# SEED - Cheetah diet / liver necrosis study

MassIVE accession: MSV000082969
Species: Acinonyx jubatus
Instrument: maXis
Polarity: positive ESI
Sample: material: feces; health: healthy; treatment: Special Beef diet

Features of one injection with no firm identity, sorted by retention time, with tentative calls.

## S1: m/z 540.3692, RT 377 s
120.0800 <38> = C8H10N+ phenylalanine immonium
121.1014 <6> = C9H13+
135.1152 <9>
159.1156 <7> = C12H15+
161.1320 <7> = C12H17+
166.0854 <100> = C9H12NO2+
167.0883 <8>
211.1494 <8>
213.1647 <7>
215.1802 <10>
229.1586 <8> = C16H21O+
248.1266 <8> = C14H18NO3+
321.2554 <23> = C24H33+
322.2619 <9>
339.2675 <45> = C24H35O+
340.2709 <10>
504.3465 <56> = C33H46NO3+
505.3516 <15>
Result: Likely Phe-DCA, CC(CCC(=O)NC(Cc1ccccc1)C(=O)O)C1CCC2C3CCC4CC(O)CCC4(C)C3CC(O)C12C (C33H49NO5, [M+H]+). Likely class: Steroids and steroid derivatives.
Chance of each structure for C33H49NO5 [M+H]+: Phe-DCA, CC(CCC(=O)NC(Cc1ccccc1)C(=O)O)C1CCC2C3CCC4CC(O)CCC4(C)C3CC(O)C12C (0.73); Phenylalanine conjugated chenodeoxycholic acid, CC(CCC(=O)NC(Cc1ccccc1)C(=O)O)C1CCC2C3C(O)CC4CC(O)CCC4(C)C3CCC12C (0.04); not listed (0.23)

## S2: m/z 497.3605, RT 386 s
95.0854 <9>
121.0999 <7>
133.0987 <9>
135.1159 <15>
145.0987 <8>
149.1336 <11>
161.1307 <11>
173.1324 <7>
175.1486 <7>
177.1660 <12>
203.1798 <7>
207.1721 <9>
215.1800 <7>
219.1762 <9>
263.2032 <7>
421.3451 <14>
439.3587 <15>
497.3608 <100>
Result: Best ion formula, uncertain: C32H49O4+. This scan alone may not settle the call.

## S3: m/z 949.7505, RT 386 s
135.1145 <5>
189.1626 <6> = C14H21+
193.1572 <5> = C13H21O+
195.1752 <9>
203.1781 <6> = C15H23+
207.1742 <5> = C14H23O+
219.1736 <9> = C15H23O+
233.1877 <5>
245.1911 <6>
263.2004 <10> = C17H27O2+
381.3192 <5>
399.3289 <6>
421.3452 <22> = C30H45O+
422.3474 <7>
439.3562 <49> = C30H47O2+
440.3635 <13> = C30H48O2+•
457.3680 <100> = C30H49O3+
458.3705 <30>
Result: Best ion formula, uncertain: C60H101O8+.
